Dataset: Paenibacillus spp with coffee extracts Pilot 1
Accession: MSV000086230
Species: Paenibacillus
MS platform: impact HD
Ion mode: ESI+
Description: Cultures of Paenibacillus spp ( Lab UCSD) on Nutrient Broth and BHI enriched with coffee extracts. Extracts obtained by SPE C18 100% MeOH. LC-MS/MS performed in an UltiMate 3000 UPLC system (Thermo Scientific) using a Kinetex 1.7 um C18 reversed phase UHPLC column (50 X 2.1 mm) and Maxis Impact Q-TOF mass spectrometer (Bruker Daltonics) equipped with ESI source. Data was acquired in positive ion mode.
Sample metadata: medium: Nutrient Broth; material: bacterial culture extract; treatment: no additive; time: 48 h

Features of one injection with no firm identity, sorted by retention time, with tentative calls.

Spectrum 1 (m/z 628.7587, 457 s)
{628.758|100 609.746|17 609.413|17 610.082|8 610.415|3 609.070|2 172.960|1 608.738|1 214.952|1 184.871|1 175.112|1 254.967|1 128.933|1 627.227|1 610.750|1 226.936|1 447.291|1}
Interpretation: Reads as inorganic or metal-containing ion. This scan alone may not settle the call.

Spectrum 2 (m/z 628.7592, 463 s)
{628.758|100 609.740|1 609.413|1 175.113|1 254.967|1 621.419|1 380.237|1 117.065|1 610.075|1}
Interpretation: Reads as inorganic or metal-containing ion. This scan alone may not settle the call.

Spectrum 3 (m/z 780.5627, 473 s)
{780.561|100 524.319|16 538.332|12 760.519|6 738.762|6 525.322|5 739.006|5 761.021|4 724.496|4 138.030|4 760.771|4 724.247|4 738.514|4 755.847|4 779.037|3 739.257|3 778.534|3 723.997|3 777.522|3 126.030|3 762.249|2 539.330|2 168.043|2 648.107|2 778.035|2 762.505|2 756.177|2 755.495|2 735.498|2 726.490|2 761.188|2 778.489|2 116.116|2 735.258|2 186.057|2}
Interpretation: Losses from the precursor: C3H6 to 738.514, C4H8 to 724.496. No confident formula. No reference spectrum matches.

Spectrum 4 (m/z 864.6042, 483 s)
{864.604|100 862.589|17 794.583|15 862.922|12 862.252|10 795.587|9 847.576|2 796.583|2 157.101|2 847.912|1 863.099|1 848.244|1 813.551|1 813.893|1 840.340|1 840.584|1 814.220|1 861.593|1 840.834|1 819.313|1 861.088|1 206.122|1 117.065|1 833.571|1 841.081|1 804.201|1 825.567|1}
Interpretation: Losses from the precursor: NH3 to 847.576. Low-mass fragments fit 157.101 C12H13+. No confident formula. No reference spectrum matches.

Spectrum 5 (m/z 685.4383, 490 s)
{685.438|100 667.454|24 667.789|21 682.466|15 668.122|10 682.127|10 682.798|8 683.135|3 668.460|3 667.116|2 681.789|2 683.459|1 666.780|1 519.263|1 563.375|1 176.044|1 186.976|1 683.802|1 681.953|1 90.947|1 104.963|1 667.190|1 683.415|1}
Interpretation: Best ion formula, uncertain: C42H63NaO4P+. This ion alone may not settle the call.

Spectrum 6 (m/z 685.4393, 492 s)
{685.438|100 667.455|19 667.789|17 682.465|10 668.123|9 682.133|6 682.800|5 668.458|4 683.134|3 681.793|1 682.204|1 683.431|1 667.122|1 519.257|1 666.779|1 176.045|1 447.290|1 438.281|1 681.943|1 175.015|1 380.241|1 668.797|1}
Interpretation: Best ion formula, uncertain: C42H63NaO4P+. This ion alone may not settle the call.

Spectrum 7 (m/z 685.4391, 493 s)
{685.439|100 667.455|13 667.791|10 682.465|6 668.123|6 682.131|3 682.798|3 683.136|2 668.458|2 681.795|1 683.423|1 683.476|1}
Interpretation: Best ion formula, uncertain: C42H63NaO4P+. This ion alone may not settle the call.

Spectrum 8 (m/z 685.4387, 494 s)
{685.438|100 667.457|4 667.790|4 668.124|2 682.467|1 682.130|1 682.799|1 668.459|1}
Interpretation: Composition C42H63NaO4P+; not identified further. This ion alone may not settle the call.

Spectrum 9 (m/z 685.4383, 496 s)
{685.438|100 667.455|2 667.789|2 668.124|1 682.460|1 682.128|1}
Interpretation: Composition C42H63NaO4P+; not identified further. This ion alone may not settle the call.

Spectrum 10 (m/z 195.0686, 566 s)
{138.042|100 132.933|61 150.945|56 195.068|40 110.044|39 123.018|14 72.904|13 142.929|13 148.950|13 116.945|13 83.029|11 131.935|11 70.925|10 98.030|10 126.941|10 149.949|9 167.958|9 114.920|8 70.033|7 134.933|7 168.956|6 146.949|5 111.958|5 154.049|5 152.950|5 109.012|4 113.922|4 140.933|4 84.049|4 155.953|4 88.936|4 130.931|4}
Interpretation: Reads as inorganic or metal-containing ion. This scan alone may not settle the call.

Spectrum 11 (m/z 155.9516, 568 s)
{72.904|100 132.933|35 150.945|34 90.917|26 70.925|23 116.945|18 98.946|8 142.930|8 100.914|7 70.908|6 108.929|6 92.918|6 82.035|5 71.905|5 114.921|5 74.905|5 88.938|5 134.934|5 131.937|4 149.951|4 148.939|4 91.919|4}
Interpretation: Reads as inorganic or metal-containing ion.

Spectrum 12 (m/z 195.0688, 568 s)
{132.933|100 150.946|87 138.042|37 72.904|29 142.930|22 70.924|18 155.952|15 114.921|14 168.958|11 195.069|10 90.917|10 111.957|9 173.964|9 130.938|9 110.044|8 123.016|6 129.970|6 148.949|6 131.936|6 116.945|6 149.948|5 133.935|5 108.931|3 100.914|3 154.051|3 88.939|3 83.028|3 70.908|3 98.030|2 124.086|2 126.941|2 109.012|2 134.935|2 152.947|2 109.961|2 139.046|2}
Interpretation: Reads as inorganic or metal-containing ion.

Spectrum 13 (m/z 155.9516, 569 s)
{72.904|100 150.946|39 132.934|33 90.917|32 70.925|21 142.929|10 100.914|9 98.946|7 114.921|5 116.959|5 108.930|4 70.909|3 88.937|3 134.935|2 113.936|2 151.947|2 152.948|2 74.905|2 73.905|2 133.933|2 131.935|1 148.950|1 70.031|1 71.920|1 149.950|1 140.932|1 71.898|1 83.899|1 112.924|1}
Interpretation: Reads as inorganic or metal-containing ion.

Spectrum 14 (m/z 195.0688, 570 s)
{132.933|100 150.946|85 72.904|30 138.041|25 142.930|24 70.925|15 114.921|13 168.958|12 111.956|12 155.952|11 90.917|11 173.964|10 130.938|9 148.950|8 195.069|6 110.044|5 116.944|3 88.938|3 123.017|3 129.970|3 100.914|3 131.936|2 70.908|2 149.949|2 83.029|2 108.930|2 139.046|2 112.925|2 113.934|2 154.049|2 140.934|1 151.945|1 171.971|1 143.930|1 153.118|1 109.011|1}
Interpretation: Reads as inorganic or metal-containing ion.

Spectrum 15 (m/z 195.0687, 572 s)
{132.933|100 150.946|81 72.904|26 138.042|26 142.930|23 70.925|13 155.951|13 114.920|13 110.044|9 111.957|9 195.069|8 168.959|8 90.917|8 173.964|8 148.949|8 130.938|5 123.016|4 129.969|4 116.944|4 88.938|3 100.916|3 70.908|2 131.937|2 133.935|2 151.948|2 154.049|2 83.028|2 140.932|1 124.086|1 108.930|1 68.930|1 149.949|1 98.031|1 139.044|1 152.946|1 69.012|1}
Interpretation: Reads as inorganic or metal-containing ion.

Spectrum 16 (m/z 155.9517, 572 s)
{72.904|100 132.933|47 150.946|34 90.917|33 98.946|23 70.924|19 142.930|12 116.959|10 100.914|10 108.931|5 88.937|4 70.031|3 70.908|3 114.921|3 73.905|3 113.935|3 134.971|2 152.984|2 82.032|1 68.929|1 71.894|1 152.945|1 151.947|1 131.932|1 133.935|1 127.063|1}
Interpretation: Reads as inorganic or metal-containing ion.
